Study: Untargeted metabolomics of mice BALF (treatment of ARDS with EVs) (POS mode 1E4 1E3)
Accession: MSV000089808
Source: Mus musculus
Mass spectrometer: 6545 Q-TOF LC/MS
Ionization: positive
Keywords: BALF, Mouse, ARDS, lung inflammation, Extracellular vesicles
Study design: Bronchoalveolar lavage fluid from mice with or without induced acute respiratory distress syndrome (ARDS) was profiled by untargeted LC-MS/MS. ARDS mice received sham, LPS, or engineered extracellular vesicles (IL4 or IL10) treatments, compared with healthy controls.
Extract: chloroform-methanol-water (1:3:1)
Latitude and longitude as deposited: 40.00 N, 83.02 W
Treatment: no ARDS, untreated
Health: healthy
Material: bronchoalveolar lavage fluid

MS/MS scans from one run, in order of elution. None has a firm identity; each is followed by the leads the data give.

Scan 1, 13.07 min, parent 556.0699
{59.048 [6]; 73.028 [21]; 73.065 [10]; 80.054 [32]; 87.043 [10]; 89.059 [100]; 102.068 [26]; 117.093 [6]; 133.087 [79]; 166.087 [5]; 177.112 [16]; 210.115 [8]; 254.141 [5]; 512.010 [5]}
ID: Unassigned.

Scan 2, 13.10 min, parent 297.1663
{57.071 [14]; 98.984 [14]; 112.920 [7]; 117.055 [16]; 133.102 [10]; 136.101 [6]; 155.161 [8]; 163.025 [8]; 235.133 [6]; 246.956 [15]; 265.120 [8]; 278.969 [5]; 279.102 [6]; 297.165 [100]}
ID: Unassigned.

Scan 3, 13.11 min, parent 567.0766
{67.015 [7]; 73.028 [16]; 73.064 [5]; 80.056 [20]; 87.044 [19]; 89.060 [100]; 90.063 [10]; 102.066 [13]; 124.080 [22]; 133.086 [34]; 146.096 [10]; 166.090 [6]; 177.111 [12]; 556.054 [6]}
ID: Not annotated.

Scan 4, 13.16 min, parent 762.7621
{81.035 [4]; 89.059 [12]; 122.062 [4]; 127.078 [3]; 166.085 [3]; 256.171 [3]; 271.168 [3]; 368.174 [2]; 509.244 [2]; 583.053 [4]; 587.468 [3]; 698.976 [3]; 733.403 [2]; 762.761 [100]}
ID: No annotation.

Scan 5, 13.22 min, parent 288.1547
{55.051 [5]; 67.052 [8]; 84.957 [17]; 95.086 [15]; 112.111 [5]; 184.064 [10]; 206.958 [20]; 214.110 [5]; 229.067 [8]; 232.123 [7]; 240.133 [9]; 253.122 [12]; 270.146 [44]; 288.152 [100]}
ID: Unassigned.

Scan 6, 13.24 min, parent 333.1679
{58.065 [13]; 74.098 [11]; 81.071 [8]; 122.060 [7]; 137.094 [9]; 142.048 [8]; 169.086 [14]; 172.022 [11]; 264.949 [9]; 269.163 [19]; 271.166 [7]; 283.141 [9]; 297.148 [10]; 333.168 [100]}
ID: Losses from the precursor: 2 H2O to 297.148.

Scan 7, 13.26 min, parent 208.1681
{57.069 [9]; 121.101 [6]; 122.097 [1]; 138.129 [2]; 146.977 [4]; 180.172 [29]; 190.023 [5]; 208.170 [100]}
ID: Losses from the precursor: CO to 180.172.

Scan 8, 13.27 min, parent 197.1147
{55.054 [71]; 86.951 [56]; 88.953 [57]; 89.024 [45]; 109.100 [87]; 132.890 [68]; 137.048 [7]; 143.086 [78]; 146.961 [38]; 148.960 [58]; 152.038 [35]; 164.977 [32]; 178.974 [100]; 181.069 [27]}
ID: Unknown.

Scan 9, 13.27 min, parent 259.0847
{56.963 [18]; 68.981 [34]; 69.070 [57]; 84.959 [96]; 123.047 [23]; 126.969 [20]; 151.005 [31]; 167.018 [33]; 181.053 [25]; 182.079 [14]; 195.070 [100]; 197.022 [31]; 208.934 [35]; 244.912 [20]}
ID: No confident match or formula.

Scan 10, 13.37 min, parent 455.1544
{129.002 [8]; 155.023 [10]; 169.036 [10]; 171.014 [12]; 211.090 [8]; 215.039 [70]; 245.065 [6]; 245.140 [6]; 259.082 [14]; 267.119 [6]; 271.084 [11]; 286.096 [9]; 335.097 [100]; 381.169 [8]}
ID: Tentative formulas, best first: C22H23N4O7+ 0.13.

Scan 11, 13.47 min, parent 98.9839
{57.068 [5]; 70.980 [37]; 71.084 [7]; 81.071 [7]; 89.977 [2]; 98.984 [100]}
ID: Reads as inorganic or metal-containing ion. Confidence 0.80.

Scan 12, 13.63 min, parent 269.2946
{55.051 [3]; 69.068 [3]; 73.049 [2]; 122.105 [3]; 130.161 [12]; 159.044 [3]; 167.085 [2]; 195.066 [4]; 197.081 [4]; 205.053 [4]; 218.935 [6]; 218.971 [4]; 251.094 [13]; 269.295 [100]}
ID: Not annotated.

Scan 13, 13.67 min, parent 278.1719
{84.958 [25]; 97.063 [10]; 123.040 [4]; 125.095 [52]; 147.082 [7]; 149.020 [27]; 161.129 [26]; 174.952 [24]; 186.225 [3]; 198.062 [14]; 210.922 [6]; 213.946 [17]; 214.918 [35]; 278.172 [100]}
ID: Best ion formula, uncertain: C14H25NNaO3+.

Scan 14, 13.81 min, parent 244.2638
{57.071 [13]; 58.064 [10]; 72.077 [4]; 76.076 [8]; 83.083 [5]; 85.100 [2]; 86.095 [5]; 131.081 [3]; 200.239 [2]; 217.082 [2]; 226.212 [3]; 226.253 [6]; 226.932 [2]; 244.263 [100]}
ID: Best ion formula, uncertain: C15H34NO+. This scan alone may not settle the call.

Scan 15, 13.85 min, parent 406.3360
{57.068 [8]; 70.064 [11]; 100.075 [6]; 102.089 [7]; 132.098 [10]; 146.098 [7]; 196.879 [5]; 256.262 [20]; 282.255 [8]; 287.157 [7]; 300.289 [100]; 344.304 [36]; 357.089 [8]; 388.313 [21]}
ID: Not annotated.

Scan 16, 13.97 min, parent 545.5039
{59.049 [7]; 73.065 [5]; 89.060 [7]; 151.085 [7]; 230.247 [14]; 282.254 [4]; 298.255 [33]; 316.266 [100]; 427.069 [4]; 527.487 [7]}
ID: No annotation.

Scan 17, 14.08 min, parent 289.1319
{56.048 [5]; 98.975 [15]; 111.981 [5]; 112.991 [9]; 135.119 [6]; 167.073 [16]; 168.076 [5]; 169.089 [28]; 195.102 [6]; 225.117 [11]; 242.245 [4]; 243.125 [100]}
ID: Losses from the precursor: CH2O2 to 243.125, CH2O2 + H2O to 225.117.

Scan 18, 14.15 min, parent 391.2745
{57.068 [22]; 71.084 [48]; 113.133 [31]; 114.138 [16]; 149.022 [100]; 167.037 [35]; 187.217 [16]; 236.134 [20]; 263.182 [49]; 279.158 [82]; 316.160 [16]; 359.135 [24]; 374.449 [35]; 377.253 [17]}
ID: Unknown.

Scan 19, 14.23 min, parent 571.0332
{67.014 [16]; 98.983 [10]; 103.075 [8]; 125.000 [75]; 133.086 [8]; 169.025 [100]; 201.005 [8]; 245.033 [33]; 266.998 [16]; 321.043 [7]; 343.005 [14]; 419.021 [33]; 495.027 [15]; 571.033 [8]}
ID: Likely formula C16H32Cl4O9P2 ([M+H]+, ion C16H33Cl4O9P2+). Class: Organic phosphoric acids and derivatives. Confidence 0.75.
Assigned peaks: 98.983: H4O4P+ | 103.075: C5H11O2+ | 133.086: C6H13O3+ | 201.005: C4H11O5P2+ | 571.033: C16H33Cl4O9P2+ (precursor)
Ranked candidates for C16H32Cl4O9P2 [M+H]+: CC(Cl)COP(=O)(OCCOCCOP(=O)(OCC(C)Cl)OCC(C)Cl)OCC(C)Cl 0.22 | CC(CCl)OP(=O)(OCCOCCOP(=O)(OC(C)CCl)OC(C)CCl)OC(C)CCl 0.19 | O=P(OCCCCl)(OCCCCl)OCCOCCOP(=O)(OCCCCl)OCCCCl 0.04 | not listed 0.55

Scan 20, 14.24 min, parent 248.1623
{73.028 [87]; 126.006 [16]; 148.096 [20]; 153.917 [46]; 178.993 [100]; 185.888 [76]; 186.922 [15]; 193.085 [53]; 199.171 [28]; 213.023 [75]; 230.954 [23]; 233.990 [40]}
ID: Unassigned.

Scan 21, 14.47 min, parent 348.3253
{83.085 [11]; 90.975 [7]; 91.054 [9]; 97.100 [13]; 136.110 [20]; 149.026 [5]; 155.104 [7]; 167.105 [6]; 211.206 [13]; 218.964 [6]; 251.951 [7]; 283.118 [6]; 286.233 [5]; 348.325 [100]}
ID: Unassigned.

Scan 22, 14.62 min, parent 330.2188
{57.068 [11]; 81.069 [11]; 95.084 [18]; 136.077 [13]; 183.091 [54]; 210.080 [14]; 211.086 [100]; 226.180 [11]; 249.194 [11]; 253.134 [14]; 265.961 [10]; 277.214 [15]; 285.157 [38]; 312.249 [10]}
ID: No confident match or formula.

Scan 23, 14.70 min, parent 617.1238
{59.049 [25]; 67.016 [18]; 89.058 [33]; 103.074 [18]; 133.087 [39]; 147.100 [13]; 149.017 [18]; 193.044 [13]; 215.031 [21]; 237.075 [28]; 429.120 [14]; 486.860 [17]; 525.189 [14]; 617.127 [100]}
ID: Best ion formula, uncertain: C30H26NaO13+. This scan alone may not settle the call.

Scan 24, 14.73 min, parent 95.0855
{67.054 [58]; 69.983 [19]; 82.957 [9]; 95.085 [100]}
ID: Best ion formula, uncertain: C7H11+. Confidence 0.88.
Assigned peaks: 67.054: C5H7+ (C2H4 lost) | 95.085: C7H11+ (precursor)

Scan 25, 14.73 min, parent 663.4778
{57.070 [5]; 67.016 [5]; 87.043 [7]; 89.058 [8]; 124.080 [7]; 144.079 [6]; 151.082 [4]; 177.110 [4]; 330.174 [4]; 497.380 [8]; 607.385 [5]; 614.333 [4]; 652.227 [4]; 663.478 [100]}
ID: No confident match or formula.

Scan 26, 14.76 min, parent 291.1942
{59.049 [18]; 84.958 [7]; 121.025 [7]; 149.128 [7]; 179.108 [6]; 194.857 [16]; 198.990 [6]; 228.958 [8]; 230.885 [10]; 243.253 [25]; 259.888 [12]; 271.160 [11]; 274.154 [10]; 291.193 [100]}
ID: Unknown.

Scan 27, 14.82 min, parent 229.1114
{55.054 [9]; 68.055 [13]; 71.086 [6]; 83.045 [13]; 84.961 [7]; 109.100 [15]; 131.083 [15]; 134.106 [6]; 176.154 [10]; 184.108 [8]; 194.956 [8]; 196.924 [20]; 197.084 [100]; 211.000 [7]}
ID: Losses from the precursor: CH4O to 197.084.

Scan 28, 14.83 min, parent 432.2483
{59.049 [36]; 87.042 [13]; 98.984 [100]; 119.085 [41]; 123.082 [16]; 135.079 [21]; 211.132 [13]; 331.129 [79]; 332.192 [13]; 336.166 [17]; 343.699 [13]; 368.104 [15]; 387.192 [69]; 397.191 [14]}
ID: Losses from the precursor: C2H7N to 387.192.

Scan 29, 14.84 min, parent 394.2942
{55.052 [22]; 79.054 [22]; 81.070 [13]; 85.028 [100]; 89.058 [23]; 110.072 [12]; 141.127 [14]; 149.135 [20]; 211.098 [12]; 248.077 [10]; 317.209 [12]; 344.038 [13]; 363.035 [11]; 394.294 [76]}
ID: Best ion formula, uncertain: C23H40NO4+. Confidence 0.63.
Assigned peaks: 79.054: C6H7+ | 81.070: C6H9+ | 85.028: C4H5O2+ | 141.127: C9H17O+ | 317.209: C20H29O3+ (C3H11NO lost) | 394.294: C23H40NO4+ (precursor)
